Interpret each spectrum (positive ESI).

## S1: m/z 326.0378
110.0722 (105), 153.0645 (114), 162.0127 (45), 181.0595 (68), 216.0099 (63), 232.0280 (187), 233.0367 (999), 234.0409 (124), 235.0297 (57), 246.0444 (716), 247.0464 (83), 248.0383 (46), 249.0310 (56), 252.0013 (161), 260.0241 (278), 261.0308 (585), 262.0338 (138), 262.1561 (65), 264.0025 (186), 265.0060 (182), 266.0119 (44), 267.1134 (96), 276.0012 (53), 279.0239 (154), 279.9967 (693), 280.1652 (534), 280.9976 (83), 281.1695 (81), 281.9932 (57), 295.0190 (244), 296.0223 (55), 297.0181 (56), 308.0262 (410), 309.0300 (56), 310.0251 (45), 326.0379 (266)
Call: Likely Urothion, CSc1c(C(O)CO)sc2nc3nc(N)[nH]c(=O)c3nc12 (C11H11N5O3S2, [M+H]+). Confidence 0.77. Observed at 2.5 min.
Fragment ions: 326.0379: precursor; 308.0262: C11H10N5O2S2+ (H2O lost); 279.9967: C9H6N5O2S2+ (C2H6O lost); 276.0012: C10H6N5OS2+ (CH6O2 lost); 264.0025: C9H6N5OS2+ (piece *c1sc2nc3nc(N)[nH]c(=O)c3nc2c1SC); 260.0241: C10H6N5O2S+ (CH6OS lost); 252.0013: C8H6N5OS2+ (C3H6O2 lost); 246.0444: C10H8N5OS+ (CH4O2S lost); 235.0297: C9H7N4O2S+ (C2H5NOS lost); 232.0280: C9H6N5OS+ (C2H6O2S lost); 162.0127: C7H4N3S+ (C4H8N2O3S lost); 110.0722: C5H8N3+
Candidates for C11H11N5O3S2 [M+H]+, with the chance of each: Urothion, CSc1c(C(O)CO)sc2nc3nc(N)[nH]c(=O)c3nc12 (0.77); none of these (0.23)

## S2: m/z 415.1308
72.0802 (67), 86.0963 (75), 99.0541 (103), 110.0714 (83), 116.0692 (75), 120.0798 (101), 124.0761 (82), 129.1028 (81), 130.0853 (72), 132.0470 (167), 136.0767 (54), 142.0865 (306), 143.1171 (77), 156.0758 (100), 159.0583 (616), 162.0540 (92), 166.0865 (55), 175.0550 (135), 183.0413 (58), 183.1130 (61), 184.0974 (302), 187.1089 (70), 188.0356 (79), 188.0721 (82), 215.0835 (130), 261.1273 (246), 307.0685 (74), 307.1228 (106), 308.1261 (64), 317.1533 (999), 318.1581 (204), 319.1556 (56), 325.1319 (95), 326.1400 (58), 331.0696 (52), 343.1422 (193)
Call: Tentatively CCC(=O)SCCNC(=O)CCNC(=O)C(O)C(C)(C)COP(=O)(O)O (C14H27N2O8PS, [M+H]+). Likely class: Carboxylic acids and derivatives. This scan alone may not settle the call. Confidence 0.67. Observed at 3.0 min.
Fragment ions: 331.0696: C9H20N2O7PS+ (C5H8O lost); 317.1533: C14H25N2O4S+ (H3PO4 lost); 308.1261: C12H23NO6P+ (C2H5NO2S lost); 307.0685: C10H16N2O7P+ (C4H12OS lost); 188.0721: C11H10NO2+; 188.0356: C10H6NO3+; 187.1089: C8H15N2O3+; 184.0974: C9H14NO3+; 166.0865: C9H12NO2+; 162.0540: C9H8NO2+; 143.1171: C7H15N2O+; 142.0865: C7H12NO2+; 136.0767: C8H10NO+; 132.0470: C5H10NOS+; 130.0853: C6H12NO2+; 129.1028: C6H13N2O+; 124.0761: C7H10NO+; 120.0798: C8H10N+; 116.0692: C5H10NO2+; 99.0541: C4H7N2O+; 86.0963: C5H12N+; 72.0802: C4H10N+
Candidates for C14H27N2O8PS [M+H]+, with the chance of each: CCC(=O)SCCNC(=O)CCNC(=O)C(O)C(C)(C)COP(=O)(O)O (0.67); none of these (0.33)

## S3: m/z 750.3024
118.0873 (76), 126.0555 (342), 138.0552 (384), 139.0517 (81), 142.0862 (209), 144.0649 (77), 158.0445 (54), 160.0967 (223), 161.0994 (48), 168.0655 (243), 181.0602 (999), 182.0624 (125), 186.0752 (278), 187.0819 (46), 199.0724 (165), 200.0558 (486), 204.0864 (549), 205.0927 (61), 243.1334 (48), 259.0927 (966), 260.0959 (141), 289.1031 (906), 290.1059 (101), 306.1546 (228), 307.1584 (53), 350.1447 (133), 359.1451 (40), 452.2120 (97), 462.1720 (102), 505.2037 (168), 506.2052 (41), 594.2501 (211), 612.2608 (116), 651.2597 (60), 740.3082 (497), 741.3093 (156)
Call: Fragments with one fitting formula: 118.0873 C5H12NO2+. Tentative formulas, best first: C36H48NO16+ (87% of fragment height). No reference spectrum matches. Observed at 2.6 min.

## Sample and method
Source: Mus musculus
Mass spectrometer: maXis
Study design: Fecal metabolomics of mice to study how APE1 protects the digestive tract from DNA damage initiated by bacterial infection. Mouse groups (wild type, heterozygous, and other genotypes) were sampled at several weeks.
Preparation in this study: Fecal samples extracted with methanol; C18 reversed-phase UHPLC, Bruker maXis Impact, positive polarity LC-MS/MS.
Method: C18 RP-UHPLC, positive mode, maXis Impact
Material: feces
Extract: methanol
Data set: SEED Mouse Fecal
